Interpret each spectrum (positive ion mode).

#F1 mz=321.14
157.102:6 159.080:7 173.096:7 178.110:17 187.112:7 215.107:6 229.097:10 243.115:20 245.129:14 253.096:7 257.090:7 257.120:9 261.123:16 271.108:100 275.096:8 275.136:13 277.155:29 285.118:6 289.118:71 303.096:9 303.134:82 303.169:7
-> Reads as metal adduct ion. Observed at 3.4 min.

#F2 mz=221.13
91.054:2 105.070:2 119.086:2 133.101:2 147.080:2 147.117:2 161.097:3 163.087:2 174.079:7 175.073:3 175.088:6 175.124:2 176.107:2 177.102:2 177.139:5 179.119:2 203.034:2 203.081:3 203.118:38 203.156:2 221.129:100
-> Low-mass fragments fit 147.080 C10H11O+, 91.054 C7H7+. Observed at 3.2 min.

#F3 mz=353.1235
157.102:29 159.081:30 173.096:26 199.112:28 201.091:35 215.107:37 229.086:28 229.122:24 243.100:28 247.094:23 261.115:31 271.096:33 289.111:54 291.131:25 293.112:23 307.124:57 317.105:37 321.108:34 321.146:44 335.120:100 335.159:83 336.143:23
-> Not annotated. Observed at 3.4 min.

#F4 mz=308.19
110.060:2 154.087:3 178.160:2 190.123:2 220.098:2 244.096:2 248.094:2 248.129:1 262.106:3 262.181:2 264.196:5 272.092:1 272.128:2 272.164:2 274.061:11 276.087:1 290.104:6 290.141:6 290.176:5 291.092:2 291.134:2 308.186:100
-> Unknown. Observed at 3.3 min.

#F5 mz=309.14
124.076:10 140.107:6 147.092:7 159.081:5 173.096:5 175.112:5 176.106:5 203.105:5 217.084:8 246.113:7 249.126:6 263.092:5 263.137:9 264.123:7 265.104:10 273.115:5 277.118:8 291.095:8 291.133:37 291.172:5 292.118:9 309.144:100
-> Probably not a sample metabolite as such: calcium adduct ion, CaC10H27N3O3S+. Observed at 3.4 min.

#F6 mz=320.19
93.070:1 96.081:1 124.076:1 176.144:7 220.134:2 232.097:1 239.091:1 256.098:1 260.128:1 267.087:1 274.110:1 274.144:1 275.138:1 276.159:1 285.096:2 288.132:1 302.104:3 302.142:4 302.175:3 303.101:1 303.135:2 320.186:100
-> Low-mass fragments fit 96.081 C6H10N+, 93.070 C7H9+. Observed at 3.3 min.

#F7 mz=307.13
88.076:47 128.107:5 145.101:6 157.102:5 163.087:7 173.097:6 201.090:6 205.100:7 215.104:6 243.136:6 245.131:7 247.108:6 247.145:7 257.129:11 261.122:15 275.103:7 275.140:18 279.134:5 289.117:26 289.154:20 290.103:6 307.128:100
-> Low-mass fragments fit 128.107 C7H14NO+, 88.076 C4H10NO+. Observed at 3.4 min.

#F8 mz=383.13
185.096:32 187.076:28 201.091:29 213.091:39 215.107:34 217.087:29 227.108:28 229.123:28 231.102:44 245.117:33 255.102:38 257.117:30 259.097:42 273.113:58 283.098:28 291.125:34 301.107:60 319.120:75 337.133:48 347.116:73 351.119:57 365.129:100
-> Probably not a sample metabolite as such: calcium adduct ion, CaC18H28O4Cl+. Observed at 3.3 min.

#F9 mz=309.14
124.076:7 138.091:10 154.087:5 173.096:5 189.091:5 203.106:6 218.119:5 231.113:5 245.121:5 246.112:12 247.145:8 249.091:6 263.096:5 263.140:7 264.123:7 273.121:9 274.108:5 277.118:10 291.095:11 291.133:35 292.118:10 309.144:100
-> Probably not a sample metabolite as such: calcium adduct ion, CaC10H27N3O3S+. Observed at 3.3 min.

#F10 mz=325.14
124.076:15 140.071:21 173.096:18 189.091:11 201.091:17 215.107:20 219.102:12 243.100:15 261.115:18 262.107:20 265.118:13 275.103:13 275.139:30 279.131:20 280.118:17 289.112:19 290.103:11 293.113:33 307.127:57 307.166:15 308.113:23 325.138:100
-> Low-mass fragments fit 140.071 C7H10NO2+, 124.076 C7H10NO+. Observed at 3.3 min.

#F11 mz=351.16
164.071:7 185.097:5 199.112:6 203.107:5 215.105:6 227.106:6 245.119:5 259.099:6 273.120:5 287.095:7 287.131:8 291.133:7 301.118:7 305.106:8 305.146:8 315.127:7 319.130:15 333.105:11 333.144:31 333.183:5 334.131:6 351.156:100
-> Probably not a sample metabolite as such: calcium adduct ion, CaC16H27N2O4+. Observed at 3.3 min.

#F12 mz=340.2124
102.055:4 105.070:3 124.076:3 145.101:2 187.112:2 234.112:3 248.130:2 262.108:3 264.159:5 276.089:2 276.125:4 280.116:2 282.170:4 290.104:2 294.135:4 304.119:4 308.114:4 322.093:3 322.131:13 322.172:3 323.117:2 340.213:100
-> Low-mass fragments fit 124.076 C7H10NO+, 105.070 C8H9+, 102.055 C4H8NO2+. Observed at 3.4 min.

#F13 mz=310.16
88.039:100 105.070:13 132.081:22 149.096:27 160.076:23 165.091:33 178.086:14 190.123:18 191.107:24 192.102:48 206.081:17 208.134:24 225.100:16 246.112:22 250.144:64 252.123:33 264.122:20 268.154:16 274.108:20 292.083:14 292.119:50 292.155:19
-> Low-mass fragments fit 165.091 C10H13O2+, 149.096 C10H13O+, 132.081 C9H10N+, 105.070 C8H9+, 88.039 C3H6NO2+. Observed at 3.2 min.

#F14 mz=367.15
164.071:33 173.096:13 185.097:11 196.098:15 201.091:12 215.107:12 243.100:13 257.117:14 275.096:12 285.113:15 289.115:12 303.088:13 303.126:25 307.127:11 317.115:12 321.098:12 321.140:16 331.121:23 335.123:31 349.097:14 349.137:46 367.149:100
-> Unassigned. Observed at 3.2 min.

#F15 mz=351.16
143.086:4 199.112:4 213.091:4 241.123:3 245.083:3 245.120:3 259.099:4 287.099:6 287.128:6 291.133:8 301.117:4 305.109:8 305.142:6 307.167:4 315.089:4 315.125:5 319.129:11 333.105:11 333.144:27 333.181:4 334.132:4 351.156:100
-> Probably not a sample metabolite as such: calcium adduct ion, CaC16H27N2O4+. Observed at 3.2 min.

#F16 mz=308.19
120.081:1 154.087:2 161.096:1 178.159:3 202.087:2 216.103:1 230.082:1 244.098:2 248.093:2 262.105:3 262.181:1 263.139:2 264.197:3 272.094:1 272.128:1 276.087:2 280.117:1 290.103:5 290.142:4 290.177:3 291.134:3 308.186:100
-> Probably not a sample metabolite as such: calcium adduct ion, CaC16H30NO2+. Observed at 3.2 min.

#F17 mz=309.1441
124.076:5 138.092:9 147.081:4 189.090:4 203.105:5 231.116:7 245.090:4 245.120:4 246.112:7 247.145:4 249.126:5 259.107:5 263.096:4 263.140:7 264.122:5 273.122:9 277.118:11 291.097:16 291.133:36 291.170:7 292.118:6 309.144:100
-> Low-mass fragments fit 138.092 C8H12NO+, 124.076 C7H10NO+. Observed at 3.2 min.

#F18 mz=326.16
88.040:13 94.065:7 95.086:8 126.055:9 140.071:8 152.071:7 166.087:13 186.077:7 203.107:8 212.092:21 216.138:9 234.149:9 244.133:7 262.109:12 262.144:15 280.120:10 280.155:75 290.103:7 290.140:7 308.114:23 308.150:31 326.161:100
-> Low-mass fragments fit 166.087 C9H12NO2+, 152.071 C8H10NO2+, 140.071 C7H10NO2+, 126.055 C6H8NO2+, 95.086 C7H11+, 94.065 C6H8N+, 88.040 C3H6NO2+. Observed at 3.3 min.

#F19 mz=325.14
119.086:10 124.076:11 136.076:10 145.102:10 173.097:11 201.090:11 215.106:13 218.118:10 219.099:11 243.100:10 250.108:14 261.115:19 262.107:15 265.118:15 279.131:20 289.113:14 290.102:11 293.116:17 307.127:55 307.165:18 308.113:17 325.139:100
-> Low-mass fragments fit 136.076 C8H10NO+, 124.076 C7H10NO+, 119.086 C9H11+. Often a marker: 136.076 (tyrosine immonium); isomers are possible. Observed at 3.2 min.

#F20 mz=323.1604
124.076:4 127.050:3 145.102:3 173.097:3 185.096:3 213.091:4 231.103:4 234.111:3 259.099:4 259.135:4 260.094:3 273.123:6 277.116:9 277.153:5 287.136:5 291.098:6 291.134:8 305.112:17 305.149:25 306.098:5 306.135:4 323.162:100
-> Low-mass fragments fit 127.050 C5H7N2O2+, 124.076 C7H10NO+. Observed at 3.2 min.

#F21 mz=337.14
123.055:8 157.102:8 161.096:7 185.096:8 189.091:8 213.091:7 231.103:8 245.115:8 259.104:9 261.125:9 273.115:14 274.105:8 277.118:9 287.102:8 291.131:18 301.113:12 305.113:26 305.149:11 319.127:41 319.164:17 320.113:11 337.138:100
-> Low-mass fragments fit 123.055 C6H7N2O+. Observed at 3.4 min.

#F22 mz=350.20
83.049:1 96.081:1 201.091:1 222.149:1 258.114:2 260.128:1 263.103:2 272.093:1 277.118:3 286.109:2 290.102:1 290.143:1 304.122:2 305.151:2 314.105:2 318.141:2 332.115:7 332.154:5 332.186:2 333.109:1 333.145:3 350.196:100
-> Low-mass fragments fit 96.081 C6H10N+, 83.049 C5H7O+. Observed at 3.2 min.

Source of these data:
Source given for the study: environmental samples
Acquired on: Q Exactive
Study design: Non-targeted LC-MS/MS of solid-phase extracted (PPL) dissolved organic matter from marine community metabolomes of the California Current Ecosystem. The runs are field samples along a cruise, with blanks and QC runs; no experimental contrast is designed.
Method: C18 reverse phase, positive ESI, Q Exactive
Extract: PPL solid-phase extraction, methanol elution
Material: seawater dissolved organic matter
Latitude and longitude as deposited: 34.85 N, 121.48 W
Dataset: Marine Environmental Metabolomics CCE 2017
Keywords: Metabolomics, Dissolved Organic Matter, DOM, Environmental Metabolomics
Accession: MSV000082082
